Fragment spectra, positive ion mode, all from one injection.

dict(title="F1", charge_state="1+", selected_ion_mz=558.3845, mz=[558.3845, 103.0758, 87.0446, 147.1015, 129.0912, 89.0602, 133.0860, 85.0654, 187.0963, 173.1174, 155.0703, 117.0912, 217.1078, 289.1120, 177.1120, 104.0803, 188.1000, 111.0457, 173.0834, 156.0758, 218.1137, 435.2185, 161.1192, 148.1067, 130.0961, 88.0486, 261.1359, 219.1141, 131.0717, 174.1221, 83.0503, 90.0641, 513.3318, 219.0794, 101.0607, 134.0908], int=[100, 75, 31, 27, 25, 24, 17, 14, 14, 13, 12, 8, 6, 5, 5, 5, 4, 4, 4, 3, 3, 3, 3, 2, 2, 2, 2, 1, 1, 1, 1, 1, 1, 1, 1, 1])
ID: C26H56NO11+; most likely C26H52O11 as [M+NH4]+. No structure assigned. A better scan would help confirm this. Eluted at 3.5 min.
Fragment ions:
- 558.3845: C26H56NO11+ (precursor)
- 289.1120: C9H21O10+
- 217.1078: C10H17O5+
- 187.0963: C9H15O4+
- 177.1120: C8H17O4+
- 173.1174: C9H17O3+
- 147.1015: C7H15O3+
- 129.0912: C7H13O2+
- 117.0912: C6H13O2+
- 103.0758: C5H11O2+
- 89.0602: C4H9O2+
- 87.0446: C4H7O2+
- 85.0654: C5H9O+
Possible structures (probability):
- COCCOCCOCCOCCOCCOCCOCCOCCOCCCCC(=O)OC(C)(C)C as [M+NH4]+ (in silico) 6%
- CCCNCCOCCOCCOCCOCCOCCOCCOCCOCCOCCOCCOC as [M+H]+ 5%
- something else 89%

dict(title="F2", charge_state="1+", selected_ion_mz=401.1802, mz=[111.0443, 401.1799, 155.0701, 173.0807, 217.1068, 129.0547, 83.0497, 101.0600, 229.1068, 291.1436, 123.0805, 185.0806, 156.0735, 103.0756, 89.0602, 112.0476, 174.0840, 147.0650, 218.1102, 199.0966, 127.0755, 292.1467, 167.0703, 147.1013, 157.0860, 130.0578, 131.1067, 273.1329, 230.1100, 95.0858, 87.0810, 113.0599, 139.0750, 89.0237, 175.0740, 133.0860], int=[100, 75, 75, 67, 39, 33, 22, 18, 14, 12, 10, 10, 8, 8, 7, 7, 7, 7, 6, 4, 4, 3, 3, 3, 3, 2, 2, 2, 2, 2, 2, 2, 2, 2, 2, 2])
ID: Probably not a sample metabolite as such: magnesium adduct ion, MgC13H33N2O8S+. Eluted at 3.5 min.

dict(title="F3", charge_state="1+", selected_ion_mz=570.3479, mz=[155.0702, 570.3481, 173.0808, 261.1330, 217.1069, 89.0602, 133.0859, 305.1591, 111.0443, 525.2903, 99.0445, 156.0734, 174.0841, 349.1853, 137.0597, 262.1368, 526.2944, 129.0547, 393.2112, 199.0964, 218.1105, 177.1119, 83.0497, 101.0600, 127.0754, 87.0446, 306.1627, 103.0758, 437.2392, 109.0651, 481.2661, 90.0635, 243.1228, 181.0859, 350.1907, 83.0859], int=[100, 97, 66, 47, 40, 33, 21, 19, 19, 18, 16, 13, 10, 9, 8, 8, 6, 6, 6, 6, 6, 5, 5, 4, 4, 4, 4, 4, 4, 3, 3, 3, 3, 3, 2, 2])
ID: Mass differences fit C2H7N to 525.2903. Ranked ion formulas (unconfirmed): C26H52NO12+ (89% of fragment height). If C26H52NO12+: peaks explained: 525.2903 C24H45O12+, 393.2112 C18H33O9+, 349.1853 C16H29O8+, 305.1591 C14H25O7+, 261.1330 C12H21O6+, 217.1069 C10H17O5+, 199.0964 C10H15O4+, 177.1119 C8H17O4+, 137.0597 C8H9O2+, 129.0547 C6H9O3+, 127.0754 C7H11O2+, 111.0443 C6H7O2+, 101.0600 C5H9O2+, 99.0445 C5H7O2+, 89.0602 C4H9O2+, 87.0446 C4H7O2+, 83.0497 C5H7O+. Eluted at 3.5 min.

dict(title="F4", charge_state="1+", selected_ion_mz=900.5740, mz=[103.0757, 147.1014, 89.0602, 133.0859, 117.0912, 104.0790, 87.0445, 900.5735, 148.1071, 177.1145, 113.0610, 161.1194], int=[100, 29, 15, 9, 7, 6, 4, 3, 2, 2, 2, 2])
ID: C40H86NO20+; most likely C40H82O20 as [M+NH4]+. No structure assigned. Eluted at 3.5 min.
Fragment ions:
- 900.5735: C40H86NO20+ (precursor)
- 147.1014: C7H15O3+
- 117.0912: C6H13O2+
- 103.0757: C5H11O2+
- 89.0602: C4H9O2+
- 87.0445: C4H7O2+
Possible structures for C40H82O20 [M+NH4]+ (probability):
- COCCOCCOCCOCCOCCOCCOCCOCCOCCOCCOCCOCCOCCOCCOCCOCCOCCOCCOCCOC (in silico) 17%
- something else 83%

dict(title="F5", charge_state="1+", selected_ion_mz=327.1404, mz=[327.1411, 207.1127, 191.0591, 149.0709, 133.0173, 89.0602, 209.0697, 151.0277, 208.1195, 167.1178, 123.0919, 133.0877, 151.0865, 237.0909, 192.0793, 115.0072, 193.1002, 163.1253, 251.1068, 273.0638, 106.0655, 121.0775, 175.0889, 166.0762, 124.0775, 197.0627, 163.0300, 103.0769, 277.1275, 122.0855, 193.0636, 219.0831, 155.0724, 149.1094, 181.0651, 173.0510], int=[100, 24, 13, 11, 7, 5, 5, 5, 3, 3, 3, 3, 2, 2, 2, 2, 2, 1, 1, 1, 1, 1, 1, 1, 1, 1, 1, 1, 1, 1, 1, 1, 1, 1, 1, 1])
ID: Probably not a sample metabolite as such: calcium adduct ion, CaC14H27N2O2S+. Eluted at 3.5 min.

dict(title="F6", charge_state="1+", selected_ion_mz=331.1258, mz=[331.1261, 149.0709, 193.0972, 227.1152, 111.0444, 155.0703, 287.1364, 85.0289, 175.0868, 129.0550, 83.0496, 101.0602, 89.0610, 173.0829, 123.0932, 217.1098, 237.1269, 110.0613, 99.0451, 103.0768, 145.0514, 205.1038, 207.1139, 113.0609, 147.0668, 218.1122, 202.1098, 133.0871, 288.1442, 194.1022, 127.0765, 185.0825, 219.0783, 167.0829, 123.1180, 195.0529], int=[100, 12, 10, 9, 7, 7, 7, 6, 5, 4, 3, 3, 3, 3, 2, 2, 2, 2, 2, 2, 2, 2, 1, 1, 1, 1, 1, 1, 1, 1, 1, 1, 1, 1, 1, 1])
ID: C15H20N2NaO5+; most likely C15H20N2O5 as [M+Na]+. No structure assigned. Another ion of the same compound would help confirm this. Eluted at 3.6 min.
Fragment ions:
- 331.1261: C15H20N2NaO5+ (precursor)
- 287.1364: C14H20N2NaO3+ (loss of CO2)
- 227.1152: C12H16N2NaO+
- 217.1098: C13H15NO2+•
- 195.0529: C10H8N2NaO+
- 193.0972: C10H13N2O2+
- 175.0868: C10H11N2O+
- 149.0709: C8H9N2O+
- 129.0550: C6H9O3+
- 127.0765: C7H11O2+
- 123.1180: C9H15+
- 113.0609: C6H9O2+
- 111.0444: C6H7O2+
- 110.0613: C6H8NO+
- 101.0602: C5H9O2+
- 99.0451: C5H7O2+
- 85.0289: C4H5O2+
- 83.0496: C5H7O+

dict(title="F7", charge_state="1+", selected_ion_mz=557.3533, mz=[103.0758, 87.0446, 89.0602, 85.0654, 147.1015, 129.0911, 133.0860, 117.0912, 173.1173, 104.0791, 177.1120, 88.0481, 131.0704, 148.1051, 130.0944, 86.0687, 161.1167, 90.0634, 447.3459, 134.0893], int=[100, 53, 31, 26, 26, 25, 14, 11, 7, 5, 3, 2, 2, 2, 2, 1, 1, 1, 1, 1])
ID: [M+H]+ of C26H52O12; best candidate, uncertain: C=CCOCCOCCOCCOCCOCCOCCOCCOCCOCCOCCOCCOC. Likely class: Organooxygen compounds. Eluted at 3.6 min.
Fragment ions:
- 173.1173: C9H17O3+
- 147.1015: C7H15O3+
- 129.0911: C7H13O2+
- 117.0912: C6H13O2+
- 103.0758: C5H11O2+
- 89.0602: C4H9O2+
- 87.0446: C4H7O2+
- 85.0654: C5H9O+
Possible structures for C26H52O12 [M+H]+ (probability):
- C=CCOCCOCCOCCOCCOCCOCCOCCOCCOCCOCCOCCOC 61%
- COCCOCCOCCOCCOCCOCCOCCOCCOCCOCCOC1CCCCO1 6%
- C=COCCCOCCOCCOCCOCCOCCOCCOCCOCCOCCOCCOC 3%
- something else 30%

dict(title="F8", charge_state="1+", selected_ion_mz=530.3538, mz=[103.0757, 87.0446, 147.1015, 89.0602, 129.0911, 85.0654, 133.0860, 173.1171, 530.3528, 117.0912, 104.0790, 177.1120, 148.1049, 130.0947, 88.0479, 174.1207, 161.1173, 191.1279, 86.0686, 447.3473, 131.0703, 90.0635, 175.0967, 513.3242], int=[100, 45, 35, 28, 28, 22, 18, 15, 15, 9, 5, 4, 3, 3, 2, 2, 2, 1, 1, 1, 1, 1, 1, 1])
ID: [M+NH4]+ of C24H48O11; best candidate, uncertain: C=CCOCCOCCOCCOCCOCCOCCOCCOCCOCCOCCOC. Likely class: Organooxygen compounds. Eluted at 3.6 min.
Fragment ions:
- 530.3528: C24H52NO11+ (precursor)
- 173.1171: C9H17O3+
- 147.1015: C7H15O3+
- 129.0911: C7H13O2+
- 117.0912: C6H13O2+
- 103.0757: C5H11O2+
- 89.0602: C4H9O2+
- 87.0446: C4H7O2+
- 85.0654: C5H9O+
Possible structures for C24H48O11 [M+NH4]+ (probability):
- C=CCOCCOCCOCCOCCOCCOCCOCCOCCOCCOCCOC 53%
- C=COCCCOCCOCCOCCOCCOCCOCCOCCOCCOCCOC 3%
- something else 44%

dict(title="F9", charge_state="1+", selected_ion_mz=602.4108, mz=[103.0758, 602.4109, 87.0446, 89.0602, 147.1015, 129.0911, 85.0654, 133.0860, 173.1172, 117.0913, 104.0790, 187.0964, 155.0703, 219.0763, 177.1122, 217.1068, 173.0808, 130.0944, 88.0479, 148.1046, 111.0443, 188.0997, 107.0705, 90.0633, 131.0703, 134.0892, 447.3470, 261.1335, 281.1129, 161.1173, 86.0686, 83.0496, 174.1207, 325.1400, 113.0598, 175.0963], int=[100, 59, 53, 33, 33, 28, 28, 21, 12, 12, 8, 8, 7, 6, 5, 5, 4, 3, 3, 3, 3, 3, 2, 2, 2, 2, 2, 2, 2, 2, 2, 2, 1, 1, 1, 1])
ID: Ion formula probably C28H60NO12+. Eluted at 3.6 min.
Fragment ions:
- 602.4109: C28H60NO12+ (precursor)
- 217.1068: C10H17O5+
- 187.0964: C9H15O4+
- 177.1122: C8H17O4+
- 173.1172: C9H17O3+
- 147.1015: C7H15O3+
- 129.0911: C7H13O2+
- 117.0913: C6H13O2+
- 103.0758: C5H11O2+
- 89.0602: C4H9O2+
- 87.0446: C4H7O2+
- 85.0654: C5H9O+
Possible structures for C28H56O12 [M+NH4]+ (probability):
- C=CCOCCOCCOCCOCCOCCOCCOCCOCCOCCOCCOCCOC(C)C 11%
- something else 89%

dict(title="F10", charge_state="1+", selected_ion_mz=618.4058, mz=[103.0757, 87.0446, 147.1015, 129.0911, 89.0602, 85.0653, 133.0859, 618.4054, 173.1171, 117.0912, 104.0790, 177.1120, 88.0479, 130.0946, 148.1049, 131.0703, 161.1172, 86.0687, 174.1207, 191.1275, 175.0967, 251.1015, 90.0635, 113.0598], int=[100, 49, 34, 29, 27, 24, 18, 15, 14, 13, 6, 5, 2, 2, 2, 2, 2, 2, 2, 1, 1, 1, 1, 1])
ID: [M+NH4]+ of C28H56O13; best candidate, uncertain: C=CCOCCOCCOCCOCCOCCOCCOCCOCCOCCOCCOCCOCCOC. Eluted at 3.6 min.
Fragment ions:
- 618.4054: C28H60NO13+ (precursor)
- 177.1120: C8H17O4+
- 173.1171: C9H17O3+
- 147.1015: C7H15O3+
- 129.0911: C7H13O2+
- 117.0912: C6H13O2+
- 103.0757: C5H11O2+
- 89.0602: C4H9O2+
- 87.0446: C4H7O2+
- 85.0653: C5H9O+
Possible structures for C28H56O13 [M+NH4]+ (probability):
- C=CCOCCOCCOCCOCCOCCOCCOCCOCCOCCOCCOCCOCCOC 58%
- COCCOCCOCCOCCOCCOCCOCCOCCOCCOCCOCCOC1CCCCO1 5%
- C=COCCCOCCOCCOCCOCCOCCOCCOCCOCCOCCOCCOCCOC 3%
- something else 34%

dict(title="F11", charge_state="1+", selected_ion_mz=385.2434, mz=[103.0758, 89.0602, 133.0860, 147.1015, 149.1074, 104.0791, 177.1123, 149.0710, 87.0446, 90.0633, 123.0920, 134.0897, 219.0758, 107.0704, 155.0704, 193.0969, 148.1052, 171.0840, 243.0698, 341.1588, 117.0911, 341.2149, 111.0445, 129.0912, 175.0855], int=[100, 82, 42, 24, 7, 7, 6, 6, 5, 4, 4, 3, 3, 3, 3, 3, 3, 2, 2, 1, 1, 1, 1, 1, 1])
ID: [M+H]+ of C17H36O9; best candidate, uncertain: COCCOCCOCCOCCOCCOCCOCCOCCO. Likely class: Organooxygen compounds. Eluted at 3.6 min.
Fragment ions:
- 177.1123: C8H17O4+
- 147.1015: C7H15O3+
- 103.0758: C5H11O2+
- 89.0602: C4H9O2+
- 87.0446: C4H7O2+
Possible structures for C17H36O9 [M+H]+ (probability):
- COCCOCCOCCOCCOCCOCCOCCOCCO 53%
- something else 47%

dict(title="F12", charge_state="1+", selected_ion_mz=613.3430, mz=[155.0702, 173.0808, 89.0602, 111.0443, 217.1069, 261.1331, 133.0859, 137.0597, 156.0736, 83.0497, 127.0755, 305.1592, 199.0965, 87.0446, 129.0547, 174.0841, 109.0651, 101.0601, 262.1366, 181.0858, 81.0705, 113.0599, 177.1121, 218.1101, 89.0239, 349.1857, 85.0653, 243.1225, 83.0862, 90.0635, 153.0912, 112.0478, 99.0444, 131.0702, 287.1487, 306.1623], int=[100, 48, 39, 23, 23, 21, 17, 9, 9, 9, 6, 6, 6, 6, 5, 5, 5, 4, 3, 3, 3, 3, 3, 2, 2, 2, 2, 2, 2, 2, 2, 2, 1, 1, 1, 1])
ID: Ion formula probably C28H53O14+. Eluted at 3.6 min.
Fragment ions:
- 305.1592: C14H25O7+
- 261.1331: C12H21O6+
- 217.1069: C10H17O5+
- 199.0965: C10H15O4+
- 137.0597: C8H9O2+
- 129.0547: C6H9O3+
- 127.0755: C7H11O2+
- 111.0443: C6H7O2+
- 109.0651: C7H9O+
- 101.0601: C5H9O2+
- 89.0602: C4H9O2+
- 87.0446: C4H7O2+
- 83.0497: C5H7O+

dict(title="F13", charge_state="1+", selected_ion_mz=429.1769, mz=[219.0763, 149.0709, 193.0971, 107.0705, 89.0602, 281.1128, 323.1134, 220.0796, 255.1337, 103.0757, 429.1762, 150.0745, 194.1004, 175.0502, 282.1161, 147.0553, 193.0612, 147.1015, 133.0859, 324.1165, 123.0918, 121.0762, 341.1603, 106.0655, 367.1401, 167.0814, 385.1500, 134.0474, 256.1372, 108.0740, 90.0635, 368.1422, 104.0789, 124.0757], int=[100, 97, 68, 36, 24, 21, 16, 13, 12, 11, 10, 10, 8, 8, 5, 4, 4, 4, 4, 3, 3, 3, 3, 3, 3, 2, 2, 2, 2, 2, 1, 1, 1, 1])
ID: Ion formula probably C21H25N4O6+. Eluted at 3.6 min.
Fragment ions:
- 429.1762: C21H25N4O6+ (precursor)
- 323.1134: C17H15N4O3+
- 281.1128: C13H17N2O5+
- 255.1337: C12H19N2O4+
- 219.0763: C11H11N2O3+
- 193.0971: C10H13N2O2+
- 193.0612: C9H9N2O3+
- 175.0502: C9H7N2O2+
- 149.0709: C8H9N2O+
- 147.0553: C8H7N2O+
- 107.0705: C4H11O3+
- 103.0757: C5H11O2+
Possible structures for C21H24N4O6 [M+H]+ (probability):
- Cc1ccc(NC(=O)Nc2ccc(C)c(NC(=O)OCCOCCO)c2)cc1N=C=O (in silico) 14%
- something else 86%

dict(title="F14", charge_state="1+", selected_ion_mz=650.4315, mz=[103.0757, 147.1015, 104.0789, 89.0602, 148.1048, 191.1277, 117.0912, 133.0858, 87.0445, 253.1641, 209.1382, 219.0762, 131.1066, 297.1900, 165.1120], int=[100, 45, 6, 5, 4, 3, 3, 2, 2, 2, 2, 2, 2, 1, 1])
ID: C29H64NO14+; most likely C29H60O14 as [M+NH4]+. No structure assigned. Likely class: Organooxygen compounds. Eluted at 3.7 min.
Fragment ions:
- 147.1015: C7H15O3+
- 103.0757: C5H11O2+
- 89.0602: C4H9O2+
Possible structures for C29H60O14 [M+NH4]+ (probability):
- CCOCCOCCOCCOCCOCCOCCOCCOCCOCCOCCOCCOCCOCCOC 23%
- something else 77%

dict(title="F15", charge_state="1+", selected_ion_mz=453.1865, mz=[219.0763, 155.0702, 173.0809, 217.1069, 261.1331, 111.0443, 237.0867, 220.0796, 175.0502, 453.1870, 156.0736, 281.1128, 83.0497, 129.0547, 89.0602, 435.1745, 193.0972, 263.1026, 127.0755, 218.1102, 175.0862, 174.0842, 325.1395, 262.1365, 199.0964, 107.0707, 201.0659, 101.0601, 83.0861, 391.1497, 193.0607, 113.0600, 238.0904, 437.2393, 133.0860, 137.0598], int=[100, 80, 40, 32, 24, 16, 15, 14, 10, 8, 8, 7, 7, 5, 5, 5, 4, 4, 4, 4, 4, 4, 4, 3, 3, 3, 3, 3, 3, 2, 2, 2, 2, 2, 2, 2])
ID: Ranked ion formulas (unconfirmed): C21H29N2O9+ (89% of fragment height). The first would be C21H28N2O9 as [M+H]+. If C21H29N2O9+: main product ions: 281.1128 C13H17N2O5+, 263.1026 C13H15N2O4+, 261.1331 C12H21O6+, 237.0867 C11H13N2O4+, 219.0763 C11H11N2O3+, 217.1069 C10H17O5+, 193.0972 C10H13N2O2+, 175.0502 C9H7N2O2+, 129.0547 C6H9O3+, 127.0755 C7H11O2+, 111.0443 C6H7O2+, 89.0602 C4H9O2+, 83.0497 C5H7O+. Eluted at 3.7 min.

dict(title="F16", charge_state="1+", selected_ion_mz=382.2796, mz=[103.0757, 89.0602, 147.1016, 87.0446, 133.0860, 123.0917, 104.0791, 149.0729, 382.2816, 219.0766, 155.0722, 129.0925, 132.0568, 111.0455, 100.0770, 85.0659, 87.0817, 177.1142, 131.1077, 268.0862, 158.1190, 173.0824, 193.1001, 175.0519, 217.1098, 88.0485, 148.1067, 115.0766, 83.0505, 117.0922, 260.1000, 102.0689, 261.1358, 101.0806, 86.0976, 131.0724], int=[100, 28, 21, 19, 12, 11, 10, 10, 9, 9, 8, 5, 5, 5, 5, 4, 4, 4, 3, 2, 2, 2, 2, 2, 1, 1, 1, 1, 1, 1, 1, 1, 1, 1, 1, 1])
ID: Ion formula probably C18H40NO7+. A better scan would help confirm this. Eluted at 3.7 min.
Fragment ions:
- 382.2816: C18H40NO7+ (precursor)
- 147.1016: C7H15O3+
- 103.0757: C5H11O2+
- 100.0770: C5H10NO+
- 89.0602: C4H9O2+
- 87.0446: C4H7O2+
- 85.0659: C5H9O+

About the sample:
Organism: Homo sapiens
Instrument: Q Exactive
Preparation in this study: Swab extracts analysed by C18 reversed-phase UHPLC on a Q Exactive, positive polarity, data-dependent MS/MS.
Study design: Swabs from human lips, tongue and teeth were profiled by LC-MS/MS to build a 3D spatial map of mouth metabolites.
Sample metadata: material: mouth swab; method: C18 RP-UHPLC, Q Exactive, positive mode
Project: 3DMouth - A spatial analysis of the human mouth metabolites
